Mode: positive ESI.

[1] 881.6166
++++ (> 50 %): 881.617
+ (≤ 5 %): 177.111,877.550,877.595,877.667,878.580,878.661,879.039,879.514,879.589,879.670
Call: Tentative composition C44H90NaO15+. Another ion of the same compound would help confirm this. Eluted at 7.6 min.

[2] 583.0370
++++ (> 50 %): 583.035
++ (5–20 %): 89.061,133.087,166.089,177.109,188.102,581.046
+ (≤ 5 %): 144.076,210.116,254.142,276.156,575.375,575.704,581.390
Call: Fragments with one fitting formula: 144.076 C5H10N3O2+, 89.061 C4H9O2+. Often a marker: 89.061 (polyethylene glycol unit); isomers are possible. Eluted at 7.8 min.

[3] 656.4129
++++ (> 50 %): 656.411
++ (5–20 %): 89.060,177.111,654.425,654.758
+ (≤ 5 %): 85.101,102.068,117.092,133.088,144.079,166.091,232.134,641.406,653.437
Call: Fragments with one fitting formula: 89.060 C4H9O2+, 85.101 C6H13+. Often a marker: 89.060 (polyethylene glycol unit); isomers are possible. Eluted at 7.7 min.

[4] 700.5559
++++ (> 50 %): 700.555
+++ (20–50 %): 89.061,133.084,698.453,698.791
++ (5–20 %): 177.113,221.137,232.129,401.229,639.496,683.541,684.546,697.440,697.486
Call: Tentative composition C36H78NO11+. A better scan would help confirm this. Eluted at 7.7 min.

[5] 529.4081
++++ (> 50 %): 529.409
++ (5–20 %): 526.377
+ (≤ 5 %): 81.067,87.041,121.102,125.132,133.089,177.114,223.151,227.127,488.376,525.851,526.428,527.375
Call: Tentative composition C28H58NaO7+. Another ion of the same compound would help confirm this. Eluted at 7.6 min.

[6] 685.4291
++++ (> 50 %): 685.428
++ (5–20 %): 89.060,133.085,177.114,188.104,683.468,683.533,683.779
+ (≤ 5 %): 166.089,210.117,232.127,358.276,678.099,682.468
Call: Fragments with one fitting formula: 89.060 C4H9O2+. Often a marker: 89.060 (polyethylene glycol unit); isomers are possible. Eluted at 7.7 min.

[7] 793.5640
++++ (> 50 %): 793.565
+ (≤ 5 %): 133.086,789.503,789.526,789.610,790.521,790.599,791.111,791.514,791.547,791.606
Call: Tentative composition C40H82NaO13+. Another ion of the same compound would help confirm this. Eluted at 7.6 min.

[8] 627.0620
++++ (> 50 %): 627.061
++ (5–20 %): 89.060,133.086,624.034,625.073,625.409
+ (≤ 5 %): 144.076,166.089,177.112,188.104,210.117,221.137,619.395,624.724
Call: Fragments with one fitting formula: 144.076 C5H10N3O2+, 89.060 C4H9O2+. Often a marker: 89.060 (polyethylene glycol unit); isomers are possible. Eluted at 7.8 min.

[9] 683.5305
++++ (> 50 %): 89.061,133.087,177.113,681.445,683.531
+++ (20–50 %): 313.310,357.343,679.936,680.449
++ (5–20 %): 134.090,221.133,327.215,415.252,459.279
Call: Tentative composition C36H75O11+. A better scan would help confirm this. Eluted at 7.7 min.

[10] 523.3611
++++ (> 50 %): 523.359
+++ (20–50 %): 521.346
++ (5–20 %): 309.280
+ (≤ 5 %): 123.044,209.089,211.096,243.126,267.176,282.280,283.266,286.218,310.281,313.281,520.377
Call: Tentative composition C28H52NaO7+. A better scan would help confirm this. Eluted at 7.6 min.

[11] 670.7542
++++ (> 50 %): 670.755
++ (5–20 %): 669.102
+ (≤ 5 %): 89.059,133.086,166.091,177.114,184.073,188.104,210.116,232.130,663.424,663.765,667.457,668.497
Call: Unknown. Eluted at 7.7 min.

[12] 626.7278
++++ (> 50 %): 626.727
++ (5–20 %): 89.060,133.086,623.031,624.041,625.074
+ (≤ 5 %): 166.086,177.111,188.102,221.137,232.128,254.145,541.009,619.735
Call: Fragments with one fitting formula: 89.060 C4H9O2+. Often a marker: 89.060 (polyethylene glycol unit); isomers are possible. Eluted at 7.8 min.

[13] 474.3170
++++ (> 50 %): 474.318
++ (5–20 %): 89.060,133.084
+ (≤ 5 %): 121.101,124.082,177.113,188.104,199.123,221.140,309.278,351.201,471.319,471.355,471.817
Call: Fragments with one fitting formula: 121.101 C9H13+, 89.060 C4H9O2+. Often a marker: 89.060 (polyethylene glycol unit); isomers are possible. Eluted at 7.6 min.

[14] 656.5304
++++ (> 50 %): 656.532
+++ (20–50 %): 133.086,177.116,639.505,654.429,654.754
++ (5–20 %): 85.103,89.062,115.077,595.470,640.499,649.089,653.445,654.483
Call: Tentative composition C34H74NO10+. Eluted at 7.7 min.

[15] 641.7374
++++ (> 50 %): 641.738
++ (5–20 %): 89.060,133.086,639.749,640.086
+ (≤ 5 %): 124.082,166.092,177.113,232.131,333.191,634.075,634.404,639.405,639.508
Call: Fragments with one fitting formula: 89.060 C4H9O2+. Often a marker: 89.060 (polyethylene glycol unit); isomers are possible. Eluted at 7.7 min.

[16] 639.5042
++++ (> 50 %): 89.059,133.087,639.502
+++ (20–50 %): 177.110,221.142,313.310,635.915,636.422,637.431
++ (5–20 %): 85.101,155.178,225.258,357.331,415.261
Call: C34H71O10+; most likely C34H70O10 as [M+H]+. No structure assigned. Eluted at 7.7 min.

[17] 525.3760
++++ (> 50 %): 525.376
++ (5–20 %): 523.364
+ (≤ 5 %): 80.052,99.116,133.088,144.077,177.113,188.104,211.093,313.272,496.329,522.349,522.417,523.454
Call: Composition C28H54NaO7+; not identified further. A better scan would help confirm this. Eluted at 7.5 min.

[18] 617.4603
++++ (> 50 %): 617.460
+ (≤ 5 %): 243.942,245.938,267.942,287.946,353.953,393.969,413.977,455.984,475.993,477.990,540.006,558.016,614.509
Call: Tentative composition C32H66NaO9+. Another ion of the same compound would help confirm this. Eluted at 7.7 min.

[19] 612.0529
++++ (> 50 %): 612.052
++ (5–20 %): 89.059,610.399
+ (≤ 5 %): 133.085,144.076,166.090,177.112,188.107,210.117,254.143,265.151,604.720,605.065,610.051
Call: Fragments with one fitting formula: 89.059 C4H9O2+. Often a marker: 89.059 (polyethylene glycol unit); isomers are possible. Eluted at 7.8 min.

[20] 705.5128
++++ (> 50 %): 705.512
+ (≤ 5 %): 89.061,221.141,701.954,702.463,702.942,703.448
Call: Tentative composition C36H74NaO11+. Another ion of the same compound would help confirm this. Eluted at 7.6 min.

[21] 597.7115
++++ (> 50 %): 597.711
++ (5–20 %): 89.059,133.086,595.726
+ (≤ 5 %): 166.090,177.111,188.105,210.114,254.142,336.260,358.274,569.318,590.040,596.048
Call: Fragments with one fitting formula: 89.059 C4H9O2+. Often a marker: 89.059 (polyethylene glycol unit); isomers are possible. Eluted at 7.8 min.

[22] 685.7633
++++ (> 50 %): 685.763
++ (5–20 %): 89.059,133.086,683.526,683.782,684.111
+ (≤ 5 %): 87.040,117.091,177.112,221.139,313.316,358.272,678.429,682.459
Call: Fragments with one fitting formula: 117.091 C6H13O2+, 89.059 C4H9O2+. Often a marker: 89.059 (polyethylene glycol unit); isomers are possible. Eluted at 7.7 min.

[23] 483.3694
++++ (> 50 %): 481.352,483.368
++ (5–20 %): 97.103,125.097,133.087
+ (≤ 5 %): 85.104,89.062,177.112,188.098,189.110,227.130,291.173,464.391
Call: Tentative composition C28H51O6+. A better scan would help confirm this. Eluted at 7.6 min.

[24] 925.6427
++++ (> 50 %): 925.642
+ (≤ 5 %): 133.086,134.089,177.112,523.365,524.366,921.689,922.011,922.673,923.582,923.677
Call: Tentative composition C46H94NaO16+. Another ion of the same compound would help confirm this. Eluted at 7.6 min.

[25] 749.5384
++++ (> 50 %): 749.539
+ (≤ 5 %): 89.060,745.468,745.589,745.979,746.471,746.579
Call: Tentative composition C38H78NaO12+. Another ion of the same compound would help confirm this. Eluted at 7.6 min.

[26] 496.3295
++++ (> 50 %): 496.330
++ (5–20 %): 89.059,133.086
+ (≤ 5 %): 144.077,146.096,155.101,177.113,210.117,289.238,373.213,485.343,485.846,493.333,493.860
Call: Fragments with one fitting formula: 89.059 C4H9O2+. Often a marker: 89.059 (polyethylene glycol unit); isomers are possible. Eluted at 7.6 min.

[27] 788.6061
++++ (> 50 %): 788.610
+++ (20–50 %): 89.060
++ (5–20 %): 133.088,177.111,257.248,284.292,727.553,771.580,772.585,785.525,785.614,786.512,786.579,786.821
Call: Tentative composition C40H86NO13+. A better scan would help confirm this. Eluted at 7.6 min.

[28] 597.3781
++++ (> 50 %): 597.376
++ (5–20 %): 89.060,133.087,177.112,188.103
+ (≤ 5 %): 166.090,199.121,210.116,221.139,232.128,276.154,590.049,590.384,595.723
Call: Fragments with one fitting formula: 89.060 C4H9O2+. Often a marker: 89.060 (polyethylene glycol unit); isomers are possible. Eluted at 7.8 min.

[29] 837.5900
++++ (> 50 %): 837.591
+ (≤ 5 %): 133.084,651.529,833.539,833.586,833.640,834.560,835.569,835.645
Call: Tentative composition C42H86NaO14+. Another ion of the same compound would help confirm this. Eluted at 7.6 min.
